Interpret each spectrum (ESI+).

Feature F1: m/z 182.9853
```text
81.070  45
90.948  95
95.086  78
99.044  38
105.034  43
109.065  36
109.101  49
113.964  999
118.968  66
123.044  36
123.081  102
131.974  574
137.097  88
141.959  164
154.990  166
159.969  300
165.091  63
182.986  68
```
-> Likely inorganic or metal-containing ion. This scan alone may not settle the call. Confidence 0.78. Retention 9.9 min.

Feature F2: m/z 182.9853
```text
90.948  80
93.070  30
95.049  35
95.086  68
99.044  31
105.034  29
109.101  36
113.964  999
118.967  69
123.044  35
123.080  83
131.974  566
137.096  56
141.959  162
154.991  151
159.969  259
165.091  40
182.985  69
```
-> Likely inorganic or metal-containing ion. This scan alone may not settle the call. Confidence 0.78. Retention 10.0 min.

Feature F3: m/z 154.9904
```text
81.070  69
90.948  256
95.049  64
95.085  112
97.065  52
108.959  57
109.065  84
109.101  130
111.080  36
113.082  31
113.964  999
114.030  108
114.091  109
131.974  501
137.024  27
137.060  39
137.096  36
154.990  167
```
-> Probably not a sample metabolite as such: iron adduct ion, FeC4H7N2O+. Confidence 0.92. Retention 10.0 min.

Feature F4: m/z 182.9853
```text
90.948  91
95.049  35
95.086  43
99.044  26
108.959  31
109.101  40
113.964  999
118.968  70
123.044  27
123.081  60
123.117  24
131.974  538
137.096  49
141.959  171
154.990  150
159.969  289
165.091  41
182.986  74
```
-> Likely inorganic or metal-containing ion. This scan alone may not settle the call. Confidence 0.78. Retention 10.1 min.

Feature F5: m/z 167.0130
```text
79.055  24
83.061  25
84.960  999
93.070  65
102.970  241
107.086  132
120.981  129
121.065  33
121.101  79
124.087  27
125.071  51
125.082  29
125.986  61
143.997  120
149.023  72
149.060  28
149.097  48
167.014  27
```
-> Likely inorganic or metal-containing ion. This scan alone may not settle the call. Confidence 0.78. Retention 10.1 min.

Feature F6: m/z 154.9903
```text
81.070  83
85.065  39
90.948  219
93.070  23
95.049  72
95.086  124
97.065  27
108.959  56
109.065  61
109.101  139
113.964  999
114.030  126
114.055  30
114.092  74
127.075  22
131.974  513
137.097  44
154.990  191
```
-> Probably not a sample metabolite as such: iron adduct ion, FeC4H7N2O+. Confidence 0.92. Retention 10.1 min.

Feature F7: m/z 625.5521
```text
83.086  43 C6H11+
84.081  85 C5H10N+
115.087  999 C5H11N2O+
116.071  47 C5H10NO2+
119.155  32
129.103  47 C6H13N2O+
130.086  165 C6H12NO2+
173.092  39
333.290  39
351.301  178 C21H39N2O2+
365.318  214 C22H41N2O2+
366.300  221 C22H40NO3+
369.311  46 C21H41N2O3+
371.325  40
383.327  229 C22H43N2O3+
401.338  60 C22H45N2O4+
623.963  31
625.553  524 precursor
```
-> C37H73N2O5+; most likely C37H72N2O5 as [M+H]+. No structure assigned. Likely class: Carboxylic acids and derivatives. Confidence 0.98. Retention 10.1 min.
Ranked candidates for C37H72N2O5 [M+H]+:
- Ornithine-containing lipid, CC(C)CCCCCCCCCCCC(=O)OC(CCCCCCCCCCCC(C)C)CC(=O)NC(CCCN)C(=O)O (0.14)
- CCCCCCCCCCCCCCCC(=O)OC(CCCCCCCC)CCCCCCC(=O)NC(CCCN)C(=O)O (0.04)
- none of these (0.82)

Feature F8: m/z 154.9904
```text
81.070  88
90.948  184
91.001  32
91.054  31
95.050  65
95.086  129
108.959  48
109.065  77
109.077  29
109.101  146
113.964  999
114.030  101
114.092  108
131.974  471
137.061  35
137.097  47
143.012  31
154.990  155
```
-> Probably not a sample metabolite as such: iron adduct ion, FeC4H7N2O+. Confidence 0.92. Retention 10.2 min.

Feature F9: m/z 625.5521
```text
83.086  46 C6H11+
84.081  77 C5H10N+
115.087  999 C5H11N2O+
116.071  75 C5H10NO2+
129.102  70 C6H13N2O+
130.086  160 C6H12NO2+
173.093  59 C7H13N2O3+
333.291  58 C21H37N2O+
347.306  65
351.301  174 C21H39N2O2+
365.317  235 C22H41N2O2+
366.300  227 C22H40NO3+
369.311  62 C21H41N2O3+
371.328  62 C21H43N2O3+
383.327  250 C22H43N2O3+
401.338  76 C22H45N2O4+
607.539  57
625.552  490 precursor
```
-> C37H73N2O5+; most likely C37H72N2O5 as [M+H]+. No structure assigned. Confidence 1.00. Retention 10.2 min.
Ranked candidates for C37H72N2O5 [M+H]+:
- Ornithine-containing lipid, CC(C)CCCCCCCCCCCC(=O)OC(CCCCCCCCCCCC(C)C)CC(=O)NC(CCCN)C(=O)O (0.14)
- CCCCCCCCCCCCCCCC(=O)OC(CCCCCCCC)CCCCCCC(=O)NC(CCCN)C(=O)O (0.04)
- none of these (0.82)

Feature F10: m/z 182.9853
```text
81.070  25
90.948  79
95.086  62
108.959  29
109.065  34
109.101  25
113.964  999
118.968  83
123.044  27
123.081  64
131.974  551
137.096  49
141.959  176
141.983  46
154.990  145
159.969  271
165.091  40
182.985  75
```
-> Likely inorganic or metal-containing ion. This scan alone may not settle the call. Confidence 0.78. Retention 10.3 min.

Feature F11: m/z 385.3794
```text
76.075  21
310.311  999 C20H40NO+ (C3H9NO lost)
324.327  244 C21H42NO+ (C2H7NO lost)
385.380  314 precursor
```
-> C23H49N2O2+; most likely C23H48N2O2 as [M+H]+. No structure assigned. Confidence 0.80. Retention 10.3 min.
Ranked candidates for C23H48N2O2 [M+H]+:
- N-[2-[2-hydroxyethyl(methyl)amino]ethyl]octadecanamide, CCCCCCCCCCCCCCCCCC(=O)NCCN(C)CCO (0.13)
- N-[2-(3-hydroxypropylamino)ethyl]octadecanamide, CCCCCCCCCCCCCCCCCC(=O)NCCNCCCO (0.10)
- N-[3-[2-hydroxyethyl(methyl)amino]propyl]heptadecanamide, CCCCCCCCCCCCCCCCC(=O)NCCCN(C)CCO (0.04)
- none of these (0.73)

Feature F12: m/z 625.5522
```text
83.086  40
84.081  88 C5H10N+
97.102  37
115.087  999 C5H11N2O+
116.071  52 C5H10NO2+
129.102  70 C6H13N2O+
130.087  157 C6H12NO2+
173.092  42 C7H13N2O3+
333.291  57 C21H37N2O+
351.302  145 C21H39N2O2+
365.317  210 C22H41N2O2+
366.301  187 C22H40NO3+
369.313  46
371.325  41
383.327  227 C22H43N2O3+
401.339  63 C22H45N2O4+
607.542  55 C37H71N2O4+ (H2O lost)
625.553  454 precursor
```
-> C37H73N2O5+; most likely C37H72N2O5 as [M+H]+. No structure assigned. Confidence 1.00. Retention 10.3 min.
Ranked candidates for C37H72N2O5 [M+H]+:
- Ornithine-containing lipid, CC(C)CCCCCCCCCCCC(=O)OC(CCCCCCCCCCCC(C)C)CC(=O)NC(CCCN)C(=O)O (0.14)
- CCCCCCCCCCCCCCCC(=O)OC(CCCCCCCC)CCCCCCC(=O)NC(CCCN)C(=O)O (0.04)
- none of these (0.82)

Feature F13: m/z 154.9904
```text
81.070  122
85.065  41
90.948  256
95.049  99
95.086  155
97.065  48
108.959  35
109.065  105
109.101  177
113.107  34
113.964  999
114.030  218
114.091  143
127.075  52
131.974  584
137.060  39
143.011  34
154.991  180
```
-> Probably not a sample metabolite as such: iron adduct ion, FeC4H7N2O+. Confidence 0.92. Retention 10.4 min.

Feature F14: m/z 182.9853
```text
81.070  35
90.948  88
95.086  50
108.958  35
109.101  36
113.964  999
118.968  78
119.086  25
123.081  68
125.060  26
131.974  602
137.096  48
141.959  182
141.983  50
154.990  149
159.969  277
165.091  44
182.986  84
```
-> Likely inorganic or metal-containing ion. This scan alone may not settle the call. Confidence 0.78. Retention 10.4 min.

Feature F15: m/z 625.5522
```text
83.086  45 C6H11+
84.081  63 C5H10N+
95.086  42 C7H11+
115.087  999 C5H11N2O+
116.071  51 C5H10NO2+
129.102  66 C6H13N2O+
130.086  186 C6H12NO2+
333.292  55
347.306  44
351.301  162 C21H39N2O2+
365.317  288 C22H41N2O2+
366.301  210 C22H40NO3+
369.312  59 C21H41N2O3+
371.327  49 C21H43N2O3+
383.328  292 C22H43N2O3+
401.338  62 C22H45N2O4+
607.539  49
625.552  467 precursor
```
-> C37H73N2O5+; most likely C37H72N2O5 as [M+H]+. No structure assigned. Confidence 1.00. Retention 10.4 min.
Ranked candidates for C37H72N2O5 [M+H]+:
- Ornithine-containing lipid, CC(C)CCCCCCCCCCCC(=O)OC(CCCCCCCCCCCC(C)C)CC(=O)NC(CCCN)C(=O)O (0.14)
- CCCCCCCCCCCCCCCC(=O)OC(CCCCCCCC)CCCCCCC(=O)NC(CCCN)C(=O)O (0.04)
- none of these (0.82)

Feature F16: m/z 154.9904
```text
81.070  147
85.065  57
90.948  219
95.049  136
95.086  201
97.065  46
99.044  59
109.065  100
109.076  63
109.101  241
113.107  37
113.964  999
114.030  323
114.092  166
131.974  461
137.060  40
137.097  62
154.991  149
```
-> Probably not a sample metabolite as such: iron adduct ion, FeC4H7N2O+. Confidence 0.92. Retention 10.5 min.

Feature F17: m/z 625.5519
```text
83.086  35
84.081  84 C5H10N+
97.076  36
115.087  999 C5H11N2O+
116.071  52 C5H10NO2+
129.102  57 C6H13N2O+
130.087  161 C6H12NO2+
333.290  60 C21H37N2O+
347.305  45
351.302  133 C21H39N2O2+
365.317  243 C22H41N2O2+
366.301  178 C22H40NO3+
369.312  61 C21H41N2O3+
371.328  40
383.327  260 C22H43N2O3+
401.337  41 C22H45N2O4+
607.543  62 C37H71N2O4+ (H2O lost)
625.552  459 precursor
```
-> C37H73N2O5+; most likely C37H72N2O5 as [M+H]+. No structure assigned. Likely class: Carboxylic acids and derivatives. Confidence 1.00. Retention 10.5 min.
Ranked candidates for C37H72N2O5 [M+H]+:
- Ornithine-containing lipid, CC(C)CCCCCCCCCCCC(=O)OC(CCCCCCCCCCCC(C)C)CC(=O)NC(CCCN)C(=O)O (0.14)
- CCCCCCCCCCCCCCCC(=O)OC(CCCCCCCC)CCCCCCC(=O)NC(CCCN)C(=O)O (0.04)
- none of these (0.82)

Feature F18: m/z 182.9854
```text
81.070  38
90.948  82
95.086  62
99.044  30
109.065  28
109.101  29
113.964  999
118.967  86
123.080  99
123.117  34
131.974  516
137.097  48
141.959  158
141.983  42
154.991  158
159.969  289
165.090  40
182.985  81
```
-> Likely inorganic or metal-containing ion. This scan alone may not settle the call. Confidence 0.78. Retention 10.5 min.

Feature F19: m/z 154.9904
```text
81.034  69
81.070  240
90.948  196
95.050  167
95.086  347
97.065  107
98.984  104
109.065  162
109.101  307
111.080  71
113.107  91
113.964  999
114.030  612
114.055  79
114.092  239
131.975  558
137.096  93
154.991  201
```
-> Probably not a sample metabolite as such: iron adduct ion, FeC4H7N2O+. Confidence 0.92. Retention 10.6 min.

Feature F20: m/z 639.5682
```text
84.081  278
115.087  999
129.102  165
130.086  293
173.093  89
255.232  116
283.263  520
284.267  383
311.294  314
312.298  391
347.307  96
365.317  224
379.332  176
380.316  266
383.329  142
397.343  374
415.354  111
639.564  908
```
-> Fragments with one fitting formula: 130.086 C6H12NO2+, 129.102 C6H13N2O+, 115.087 C5H11N2O+, 84.081 C5H10N+. Commonly read as 84.081 (lysine or pipecolate immonium), though other structures fit. No confident formula. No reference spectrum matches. Retention 10.6 min.

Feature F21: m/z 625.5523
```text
84.081  71 C5H10N+
97.076  42 C5H9N2+
115.087  999 C5H11N2O+
116.071  43 C5H10NO2+
129.102  69 C6H13N2O+
130.087  204 C6H12NO2+
173.092  48 C7H13N2O3+
333.291  62 C21H37N2O+
347.307  46
351.302  168 C21H39N2O2+
365.317  248 C22H41N2O2+
366.300  187 C22H40NO3+
369.311  45 C21H41N2O3+
371.324  49
383.327  267 C22H43N2O3+
401.338  66 C22H45N2O4+
607.542  59 C37H71N2O4+ (H2O lost)
625.552  486 precursor
```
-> C37H73N2O5+; most likely C37H72N2O5 as [M+H]+. No structure assigned. Confidence 1.00. Retention 10.6 min.
Ranked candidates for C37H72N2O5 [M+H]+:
- Ornithine-containing lipid, CC(C)CCCCCCCCCCCC(=O)OC(CCCCCCCCCCCC(C)C)CC(=O)NC(CCCN)C(=O)O (0.14)
- CCCCCCCCCCCCCCCC(=O)OC(CCCCCCCC)CCCCCCC(=O)NC(CCCN)C(=O)O (0.04)
- none of these (0.82)

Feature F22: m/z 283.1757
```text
81.070  133 C6H9+
83.086  86 C6H11+
89.060  999 C4H9O2+ (C8H18O5 lost)
93.070  79 C7H9+ (C5H18O7 lost)
95.086  107 C7H11+ (C5H16O7 lost)
107.086  89 C8H11+ (C4H16O7 lost)
109.101  54 C8H13+ (C4H14O7 lost)
121.102  85 C9H13+ (C3H14O7 lost)
125.096  60 C8H13O+ (C4H14O6 lost)
133.086  449 C6H13O3+ (C6H14O4 lost)
135.117  72 C10H15+ (C2H12O7 lost)
145.101  55 C11H13+ (CH14O7 lost)
177.113  95 C8H17O4+ (C4H10O3 lost)
191.107  60
205.122  69
219.138  83
247.133  71
283.179  89 precursor
```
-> Likely Hexaethylene glycol, OCCOCCOCCOCCOCCOCCO or a close isomer (C12H26O7, [M+H]+). Confidence 0.76. Retention 10.6 min.
Ranked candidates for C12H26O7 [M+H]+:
- Hexaethylene glycol, OCCOCCOCCOCCOCCOCCO (0.34)
- none of these (0.66)

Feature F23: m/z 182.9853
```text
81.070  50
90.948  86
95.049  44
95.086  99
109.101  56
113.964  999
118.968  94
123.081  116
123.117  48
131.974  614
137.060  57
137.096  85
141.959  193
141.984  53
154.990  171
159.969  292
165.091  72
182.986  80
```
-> Likely inorganic or metal-containing ion. This scan alone may not settle the call. Confidence 0.78. Retention 10.6 min.

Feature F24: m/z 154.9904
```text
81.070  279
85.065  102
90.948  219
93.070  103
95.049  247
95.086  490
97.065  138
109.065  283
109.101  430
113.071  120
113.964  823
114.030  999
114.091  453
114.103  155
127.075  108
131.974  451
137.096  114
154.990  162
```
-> Probably not a sample metabolite as such: iron adduct ion, FeC4H7N2O+. This scan alone may not settle the call. Confidence 0.90. Retention 10.7 min.

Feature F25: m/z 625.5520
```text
84.081  56 C5H10N+
97.101  40 C7H13+
115.087  999 C5H11N2O+
116.071  54 C5H10NO2+
129.102  74 C6H13N2O+
130.086  201 C6H12NO2+
173.092  45 C7H13N2O3+
333.289  56 C21H37N2O+
347.307  43
351.301  174 C21H39N2O2+
365.317  248 C22H41N2O2+
366.301  192 C22H40NO3+
369.311  55 C21H41N2O3+
371.328  48 C21H43N2O3+
383.327  278 C22H43N2O3+
401.338  68 C22H45N2O4+
607.538  67
625.552  516 precursor
```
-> C37H73N2O5+; most likely C37H72N2O5 as [M+H]+. No structure assigned. Confidence 1.00. Retention 10.7 min.
Ranked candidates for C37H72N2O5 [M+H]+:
- Ornithine-containing lipid, CC(C)CCCCCCCCCCCC(=O)OC(CCCCCCCCCCCC(C)C)CC(=O)NC(CCCN)C(=O)O (0.14)
- CCCCCCCCCCCCCCCC(=O)OC(CCCCCCCC)CCCCCCC(=O)NC(CCCN)C(=O)O (0.04)
- none of these (0.82)

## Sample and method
Acquired on: Q Exactive
Run type: blank
Dataset: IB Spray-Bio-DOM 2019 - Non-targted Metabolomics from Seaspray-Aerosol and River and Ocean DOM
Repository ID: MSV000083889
